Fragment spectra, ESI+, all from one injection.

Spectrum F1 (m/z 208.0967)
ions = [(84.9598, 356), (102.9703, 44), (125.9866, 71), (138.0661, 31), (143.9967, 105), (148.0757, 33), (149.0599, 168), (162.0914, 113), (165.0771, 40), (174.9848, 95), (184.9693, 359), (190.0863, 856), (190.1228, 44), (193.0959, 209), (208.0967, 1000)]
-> Unassigned. Retention 1.9 min.

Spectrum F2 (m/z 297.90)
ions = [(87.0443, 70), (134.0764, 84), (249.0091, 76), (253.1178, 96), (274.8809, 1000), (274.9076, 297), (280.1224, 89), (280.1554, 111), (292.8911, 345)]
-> Likely inorganic or metal-containing ion. Estimated probability 0.80. Retention 0.8 min.

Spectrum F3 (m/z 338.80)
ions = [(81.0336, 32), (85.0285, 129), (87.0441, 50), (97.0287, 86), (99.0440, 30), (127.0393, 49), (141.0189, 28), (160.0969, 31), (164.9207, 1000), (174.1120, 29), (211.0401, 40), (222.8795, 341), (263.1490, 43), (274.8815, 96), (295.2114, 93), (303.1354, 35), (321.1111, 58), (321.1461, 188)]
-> Small ions: 97.0287 C5H5O2+, 87.0441 C4H7O2+, 85.0285 C4H5O2+. Retention 0.7 min.

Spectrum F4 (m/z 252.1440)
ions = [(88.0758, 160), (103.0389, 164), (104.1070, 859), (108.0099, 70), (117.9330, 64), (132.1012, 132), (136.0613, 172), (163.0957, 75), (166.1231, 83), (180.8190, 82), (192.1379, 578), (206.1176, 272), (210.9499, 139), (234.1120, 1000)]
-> Small ions: 166.1231 C10H16NO+, 104.1070 C5H14NO+, 103.0389 C4H7O3+, 88.0758 C4H10NO+. Retention 1.2 min.

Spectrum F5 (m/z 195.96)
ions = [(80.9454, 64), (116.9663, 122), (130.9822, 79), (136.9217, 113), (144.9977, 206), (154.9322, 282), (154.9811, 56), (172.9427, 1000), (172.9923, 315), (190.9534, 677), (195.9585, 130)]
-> Likely inorganic or metal-containing ion. Estimated probability 0.80. Retention 0.9 min.

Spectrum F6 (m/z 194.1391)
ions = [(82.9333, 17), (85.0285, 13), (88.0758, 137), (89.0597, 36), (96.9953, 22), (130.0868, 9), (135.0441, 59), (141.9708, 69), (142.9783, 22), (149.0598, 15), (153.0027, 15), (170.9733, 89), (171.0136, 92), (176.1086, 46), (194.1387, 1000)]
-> Small ions: 89.0597 C4H9O2+, 88.0758 C4H10NO+. Retention 0.9 min.

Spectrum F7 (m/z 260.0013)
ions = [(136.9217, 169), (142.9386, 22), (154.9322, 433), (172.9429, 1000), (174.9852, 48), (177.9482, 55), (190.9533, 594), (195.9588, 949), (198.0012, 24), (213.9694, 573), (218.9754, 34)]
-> Likely inorganic or metal-containing ion. Estimated probability 0.80. Retention 0.8 min.

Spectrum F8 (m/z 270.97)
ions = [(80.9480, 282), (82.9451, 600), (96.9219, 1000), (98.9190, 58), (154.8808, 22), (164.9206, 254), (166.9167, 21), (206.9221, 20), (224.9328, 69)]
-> Likely inorganic or metal-containing ion. Estimated probability 0.80. Retention 0.6 min.

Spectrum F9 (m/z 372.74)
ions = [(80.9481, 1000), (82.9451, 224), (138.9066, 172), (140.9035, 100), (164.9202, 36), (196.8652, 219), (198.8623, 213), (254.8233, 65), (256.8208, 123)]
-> Likely inorganic or metal-containing ion. Estimated probability 0.80. Retention 0.7 min.

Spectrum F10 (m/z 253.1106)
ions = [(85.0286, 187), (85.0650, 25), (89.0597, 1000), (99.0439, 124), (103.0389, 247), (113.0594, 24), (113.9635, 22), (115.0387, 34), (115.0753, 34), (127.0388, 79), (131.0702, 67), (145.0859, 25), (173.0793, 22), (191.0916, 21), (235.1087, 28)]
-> Small ions: 103.0389 C4H7O3+, 89.0597 C4H9O2+. Retention 0.9 min.

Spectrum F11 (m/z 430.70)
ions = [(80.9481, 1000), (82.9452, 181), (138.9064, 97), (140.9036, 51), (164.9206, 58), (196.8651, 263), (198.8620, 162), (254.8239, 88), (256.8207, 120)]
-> Likely inorganic or metal-containing ion. Estimated probability 0.80. Retention 0.7 min.

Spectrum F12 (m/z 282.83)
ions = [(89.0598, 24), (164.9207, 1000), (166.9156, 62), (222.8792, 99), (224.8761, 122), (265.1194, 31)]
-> Likely inorganic or metal-containing ion. Estimated probability 0.80. Retention 0.7 min.

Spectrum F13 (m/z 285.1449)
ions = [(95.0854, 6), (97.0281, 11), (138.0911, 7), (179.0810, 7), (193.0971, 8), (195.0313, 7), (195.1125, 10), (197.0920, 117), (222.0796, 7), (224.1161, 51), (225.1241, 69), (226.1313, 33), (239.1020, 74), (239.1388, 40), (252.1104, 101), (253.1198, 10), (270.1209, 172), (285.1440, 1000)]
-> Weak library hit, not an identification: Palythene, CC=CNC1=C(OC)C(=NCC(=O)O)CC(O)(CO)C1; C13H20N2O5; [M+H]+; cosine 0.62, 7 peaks. Retention 0.9 min.

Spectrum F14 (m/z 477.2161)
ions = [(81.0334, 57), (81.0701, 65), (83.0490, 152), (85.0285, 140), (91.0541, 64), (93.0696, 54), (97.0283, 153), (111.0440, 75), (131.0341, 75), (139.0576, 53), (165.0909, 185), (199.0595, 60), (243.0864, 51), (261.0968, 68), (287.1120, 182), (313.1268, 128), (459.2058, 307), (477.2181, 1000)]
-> Small ions: 111.0440 C6H7O2+, 93.0696 C7H9+, 91.0541 C7H7+, 85.0285 C4H5O2+, 81.0701 C6H9+, 81.0334 C5H5O+. Retention 1.0 min.

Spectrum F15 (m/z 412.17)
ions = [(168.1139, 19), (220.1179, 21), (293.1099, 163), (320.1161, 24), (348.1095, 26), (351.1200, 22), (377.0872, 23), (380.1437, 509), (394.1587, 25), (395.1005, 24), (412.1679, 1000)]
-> Not annotated. Retention 1.6 min.

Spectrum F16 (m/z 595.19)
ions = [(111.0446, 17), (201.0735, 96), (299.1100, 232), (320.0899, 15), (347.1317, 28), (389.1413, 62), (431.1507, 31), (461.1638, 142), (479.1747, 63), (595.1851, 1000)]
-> Small ions: 111.0446 C6H7O2+. Retention 0.7 min.

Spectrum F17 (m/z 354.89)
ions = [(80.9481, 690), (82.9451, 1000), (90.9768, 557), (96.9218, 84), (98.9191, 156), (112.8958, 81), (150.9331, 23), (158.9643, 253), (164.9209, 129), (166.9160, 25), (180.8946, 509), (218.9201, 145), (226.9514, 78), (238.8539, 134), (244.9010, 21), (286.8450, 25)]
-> Likely inorganic or metal-containing ion. Estimated probability 0.80. Retention 0.6 min.

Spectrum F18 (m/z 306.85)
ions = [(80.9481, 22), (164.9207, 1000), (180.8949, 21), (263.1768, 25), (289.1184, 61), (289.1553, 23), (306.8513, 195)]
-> Likely inorganic or metal-containing ion. Estimated probability 0.80. Retention 0.7 min.

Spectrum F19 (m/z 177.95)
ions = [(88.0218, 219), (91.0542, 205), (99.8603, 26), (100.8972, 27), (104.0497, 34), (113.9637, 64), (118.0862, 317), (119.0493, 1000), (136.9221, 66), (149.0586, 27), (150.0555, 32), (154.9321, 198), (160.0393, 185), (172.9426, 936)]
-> Unknown. Retention 0.8 min.

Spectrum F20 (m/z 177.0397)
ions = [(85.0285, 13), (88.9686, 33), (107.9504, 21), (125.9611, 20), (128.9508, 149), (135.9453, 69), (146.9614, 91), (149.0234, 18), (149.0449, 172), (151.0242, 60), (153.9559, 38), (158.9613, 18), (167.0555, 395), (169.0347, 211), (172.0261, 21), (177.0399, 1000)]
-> Likely siloxane background ion. Estimated probability 0.95. Retention 1.1 min.

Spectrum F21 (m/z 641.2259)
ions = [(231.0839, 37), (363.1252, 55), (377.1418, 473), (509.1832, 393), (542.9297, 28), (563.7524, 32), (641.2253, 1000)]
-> No annotation. Retention 1.1 min.

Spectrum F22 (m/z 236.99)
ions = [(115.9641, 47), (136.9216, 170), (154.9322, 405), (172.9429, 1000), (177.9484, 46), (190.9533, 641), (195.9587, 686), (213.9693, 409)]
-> Likely inorganic or metal-containing ion. Estimated probability 0.80. Retention 0.8 min.

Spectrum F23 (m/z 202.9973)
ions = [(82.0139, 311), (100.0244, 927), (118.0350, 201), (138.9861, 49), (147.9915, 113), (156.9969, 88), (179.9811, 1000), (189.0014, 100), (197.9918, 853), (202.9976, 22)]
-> Reads as magnesium adduct ion (MgC4H7N2O4S+). Estimated probability 0.50. Retention 0.8 min.

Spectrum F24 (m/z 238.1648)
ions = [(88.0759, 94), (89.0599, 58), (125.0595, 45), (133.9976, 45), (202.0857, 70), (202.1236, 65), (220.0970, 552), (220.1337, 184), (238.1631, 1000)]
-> Small ions: 89.0599 C4H9O2+, 88.0759 C4H10NO+. Retention 1.3 min.

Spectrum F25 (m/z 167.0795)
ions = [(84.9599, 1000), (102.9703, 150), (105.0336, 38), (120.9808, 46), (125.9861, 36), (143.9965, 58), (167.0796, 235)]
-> Likely inorganic or metal-containing ion. Estimated probability 0.80. Retention 0.9 min.

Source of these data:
Source given for the study: environmental samples
Acquired on: Q Exactive
Preparation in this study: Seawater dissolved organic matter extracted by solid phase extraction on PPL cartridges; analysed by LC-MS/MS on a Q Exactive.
Study design: Non-targeted LC-MS/MS of dissolved organic matter extracted from coral reef seawater collected during a cruise across several reef sites. The design compares reef water samples from different sites, with system blanks as controls.
Setting: coral reef
Extract: PPL solid phase extraction
Material: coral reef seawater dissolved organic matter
Dataset: Coral Reef DOM - HRAMP
Keywords: Coral reef, DOM, Dissolved Organic Matter, Environmental Metabolomics
